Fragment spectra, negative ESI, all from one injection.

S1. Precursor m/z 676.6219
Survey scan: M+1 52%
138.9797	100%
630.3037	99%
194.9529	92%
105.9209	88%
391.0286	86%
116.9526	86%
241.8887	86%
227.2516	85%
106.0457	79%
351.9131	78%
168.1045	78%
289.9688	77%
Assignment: Ion formula probably C43H82NO4-. Another ion of the same compound would help confirm this. Much of the strong signal is not assigned to this ion. tR 10.3 min. CE 35.

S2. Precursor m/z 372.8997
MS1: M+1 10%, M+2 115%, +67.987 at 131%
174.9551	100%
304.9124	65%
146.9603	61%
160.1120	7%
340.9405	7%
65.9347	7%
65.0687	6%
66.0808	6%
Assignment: Likely inorganic or metal-containing ion. tR 10.3 min. CE 35.

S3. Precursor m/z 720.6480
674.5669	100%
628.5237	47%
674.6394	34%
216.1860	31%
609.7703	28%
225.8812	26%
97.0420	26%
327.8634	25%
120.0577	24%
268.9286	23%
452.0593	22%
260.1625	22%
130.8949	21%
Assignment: Ion formula probably C45H86NO5-. This scan alone may not settle the call. Much of the strong signal is not assigned to this ion. The spectrum may be mixed. tR 10.3 min. CE 35.

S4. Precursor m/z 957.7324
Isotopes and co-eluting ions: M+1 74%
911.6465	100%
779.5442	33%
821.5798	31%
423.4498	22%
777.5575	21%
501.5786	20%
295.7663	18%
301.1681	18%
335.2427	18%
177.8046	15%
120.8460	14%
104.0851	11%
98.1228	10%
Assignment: Ion formula probably C56H100F3O8-. Another ion of the same compound would help confirm this. Much of the strong signal is not assigned to this ion. tR 10.3 min. CE 35.

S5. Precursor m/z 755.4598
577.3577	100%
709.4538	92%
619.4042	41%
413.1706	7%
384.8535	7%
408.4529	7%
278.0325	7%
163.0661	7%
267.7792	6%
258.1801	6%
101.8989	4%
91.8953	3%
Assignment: Ranked ion formulas (unconfirmed): C46H63N2O7- (76% of fragment height). Mass differences fit CH2O2 to 709.4538. The spectrum may be mixed. tR 10.3 min. CE 35.

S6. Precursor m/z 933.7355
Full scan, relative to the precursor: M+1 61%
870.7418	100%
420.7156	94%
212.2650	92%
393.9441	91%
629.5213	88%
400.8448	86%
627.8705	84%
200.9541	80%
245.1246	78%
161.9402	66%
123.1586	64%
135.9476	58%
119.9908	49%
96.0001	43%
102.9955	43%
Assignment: Ion formula probably C56H101O10-. This scan alone may not settle the call. Much of the strong signal is not assigned to this ion. tR 10.3 min. CE 35.

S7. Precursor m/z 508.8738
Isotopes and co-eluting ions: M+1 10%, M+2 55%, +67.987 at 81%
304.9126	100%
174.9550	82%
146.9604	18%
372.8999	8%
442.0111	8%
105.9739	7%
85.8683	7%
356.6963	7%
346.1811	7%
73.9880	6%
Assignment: Likely inorganic or metal-containing ion. tR 10.3 min. CE 35.

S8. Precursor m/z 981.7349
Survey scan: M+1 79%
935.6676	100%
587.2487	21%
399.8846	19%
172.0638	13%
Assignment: Ion formula probably C60H101O10-. Another ion of the same compound would help confirm this. Much of the strong signal is not assigned to this ion. tR 10.3 min. CE 35.

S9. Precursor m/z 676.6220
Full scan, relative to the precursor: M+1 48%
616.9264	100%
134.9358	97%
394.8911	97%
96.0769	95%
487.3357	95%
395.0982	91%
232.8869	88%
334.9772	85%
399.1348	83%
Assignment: Ion formula probably C43H82NO4-. Another ion of the same compound would help confirm this. Much of the strong signal is not assigned to this ion. tR 10.3 min. CE 35.

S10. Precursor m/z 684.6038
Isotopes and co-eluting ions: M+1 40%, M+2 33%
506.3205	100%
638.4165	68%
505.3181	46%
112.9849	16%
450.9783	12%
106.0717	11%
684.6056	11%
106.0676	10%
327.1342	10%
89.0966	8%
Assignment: The ion is C42H83ClNO3-. Another ion of the same compound would help confirm this. Much of the strong signal is not assigned to this ion. tR 10.3 min. CE 35.

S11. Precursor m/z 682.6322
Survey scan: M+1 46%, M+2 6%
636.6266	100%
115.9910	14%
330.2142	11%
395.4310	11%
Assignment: Ion formula probably C42H84NO5-. tR 10.3 min. CE 35.
Peak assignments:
m/z 636.6266 C41H82NO3- (loss of CH2O2)

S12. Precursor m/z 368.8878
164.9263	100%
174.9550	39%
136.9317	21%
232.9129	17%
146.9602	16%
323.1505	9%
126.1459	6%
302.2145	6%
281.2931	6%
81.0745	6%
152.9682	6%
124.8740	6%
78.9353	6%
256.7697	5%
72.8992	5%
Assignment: Likely inorganic or metal-containing ion. The spectrum may be mixed. tR 10.4 min. CE 35.

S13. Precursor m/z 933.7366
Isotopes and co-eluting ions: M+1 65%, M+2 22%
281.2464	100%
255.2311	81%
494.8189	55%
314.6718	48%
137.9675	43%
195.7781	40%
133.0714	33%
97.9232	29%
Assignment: Ion formula probably C56H101O10-. This scan alone may not settle the call. Much of the strong signal is not assigned to this ion. tR 10.4 min. CE 35.

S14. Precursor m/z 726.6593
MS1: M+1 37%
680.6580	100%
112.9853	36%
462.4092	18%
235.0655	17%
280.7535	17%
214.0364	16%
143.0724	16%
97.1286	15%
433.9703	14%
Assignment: Probably Cer 43:0;O3, C43H87NO4, as [M+HCOO]-. tR 10.4 min. CE 35.

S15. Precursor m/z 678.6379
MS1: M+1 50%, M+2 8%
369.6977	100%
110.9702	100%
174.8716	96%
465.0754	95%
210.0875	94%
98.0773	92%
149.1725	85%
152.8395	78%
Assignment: Ion formula probably C43H84NO4-. This scan alone may not settle the call. Much of the strong signal is not assigned to this ion. tR 10.4 min. CE 35.

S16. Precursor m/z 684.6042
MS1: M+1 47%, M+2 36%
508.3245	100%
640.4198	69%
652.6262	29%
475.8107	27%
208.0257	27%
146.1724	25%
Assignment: The ion is C42H83ClNO3-. Another ion of the same compound would help confirm this. Much of the strong signal is not assigned to this ion. tR 10.4 min. CE 35.

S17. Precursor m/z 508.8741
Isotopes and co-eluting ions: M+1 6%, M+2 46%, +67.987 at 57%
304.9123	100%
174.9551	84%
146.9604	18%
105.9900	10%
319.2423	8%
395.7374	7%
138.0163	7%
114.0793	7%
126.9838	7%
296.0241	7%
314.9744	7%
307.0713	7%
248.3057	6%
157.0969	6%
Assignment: Likely inorganic or metal-containing ion. tR 10.4 min. CE 35.

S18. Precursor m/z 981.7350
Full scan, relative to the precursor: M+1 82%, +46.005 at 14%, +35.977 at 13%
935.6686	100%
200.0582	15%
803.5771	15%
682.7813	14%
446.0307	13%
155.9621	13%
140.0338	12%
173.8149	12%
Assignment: Ion formula probably C60H101O10-. Another ion of the same compound would help confirm this. Much of the strong signal is not assigned to this ion. tR 10.4 min. CE 35.

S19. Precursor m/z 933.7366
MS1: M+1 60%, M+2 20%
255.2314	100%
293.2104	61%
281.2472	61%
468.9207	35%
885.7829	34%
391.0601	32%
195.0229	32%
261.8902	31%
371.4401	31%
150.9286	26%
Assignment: Ion formula probably C56H101O10-. tR 10.4 min. CE 35.
Peak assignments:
m/z 255.2314 C16H31O2-
m/z 281.2472 C18H33O2-
m/z 293.2104 C18H29O3-

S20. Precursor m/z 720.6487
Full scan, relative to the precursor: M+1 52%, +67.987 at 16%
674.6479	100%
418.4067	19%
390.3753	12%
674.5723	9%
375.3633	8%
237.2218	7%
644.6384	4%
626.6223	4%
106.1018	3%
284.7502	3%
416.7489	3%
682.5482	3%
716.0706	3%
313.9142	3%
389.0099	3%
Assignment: A weak lead: Cer 44:2;O2, C44H85NO3, [M+HCOO]-. tR 10.4 min. CE 35.
Peak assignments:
m/z 237.2218 C16H29O-
m/z 375.3633 C26H47O-
m/z 390.3753 C26H48NO-
m/z 418.4067 C28H52NO-
m/z 644.6384 C43H82NO2- (loss of C2H4O3)
m/z 674.6479 C44H84NO3- (loss of CH2O2)

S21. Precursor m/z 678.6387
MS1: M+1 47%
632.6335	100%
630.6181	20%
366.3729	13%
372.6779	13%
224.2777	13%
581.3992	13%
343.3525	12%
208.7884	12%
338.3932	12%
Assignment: Ion formula probably C43H84NO4-. tR 10.4 min. CE 35.
Peak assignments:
m/z 366.3729 C24H48NO-
m/z 630.6181 C42H80NO2- (loss of CH4O2)
m/z 632.6335 C42H82NO2- (loss of CH2O2)

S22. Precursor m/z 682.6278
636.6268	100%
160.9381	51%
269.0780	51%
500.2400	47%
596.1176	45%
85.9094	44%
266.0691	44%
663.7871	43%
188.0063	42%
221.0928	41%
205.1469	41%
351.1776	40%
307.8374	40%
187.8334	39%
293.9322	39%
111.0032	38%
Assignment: Ion formula probably C42H84NO5-. This scan alone may not settle the call. Much of the strong signal is not assigned to this ion. tR 10.4 min. CE 35.

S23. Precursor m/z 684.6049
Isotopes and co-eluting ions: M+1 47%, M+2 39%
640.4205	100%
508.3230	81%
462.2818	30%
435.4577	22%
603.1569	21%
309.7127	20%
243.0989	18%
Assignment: The ion is C42H83ClNO3-. Another ion of the same compound would help confirm this. Much of the strong signal is not assigned to this ion. tR 10.5 min. CE 35.

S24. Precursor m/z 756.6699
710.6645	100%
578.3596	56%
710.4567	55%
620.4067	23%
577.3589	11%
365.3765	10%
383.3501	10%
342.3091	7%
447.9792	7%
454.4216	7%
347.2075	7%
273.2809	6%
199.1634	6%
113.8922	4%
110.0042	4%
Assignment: Ion formula probably C45H90NO7-. This scan alone may not settle the call. Much of the strong signal is not assigned to this ion. The spectrum may be mixed. tR 10.5 min. CE 35.

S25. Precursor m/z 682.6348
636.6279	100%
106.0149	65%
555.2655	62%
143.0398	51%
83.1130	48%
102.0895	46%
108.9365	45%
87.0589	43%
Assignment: Ion formula probably C42H84NO5-. Much of the strong signal is not assigned to this ion. tR 10.5 min. CE 35.

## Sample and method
Source: Homo sapiens
Mass spectrometer: Obitrap ID-X Tribrid
Study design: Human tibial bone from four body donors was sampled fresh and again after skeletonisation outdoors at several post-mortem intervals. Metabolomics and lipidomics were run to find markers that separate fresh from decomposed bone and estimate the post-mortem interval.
Method: HILIC, negative ESI, metabolomics
Clinical group: deceased body donor
Time: 2-10 days (fresh, pre-placement)
Decomposition stage: Fresh
Material: tibial bone
Title: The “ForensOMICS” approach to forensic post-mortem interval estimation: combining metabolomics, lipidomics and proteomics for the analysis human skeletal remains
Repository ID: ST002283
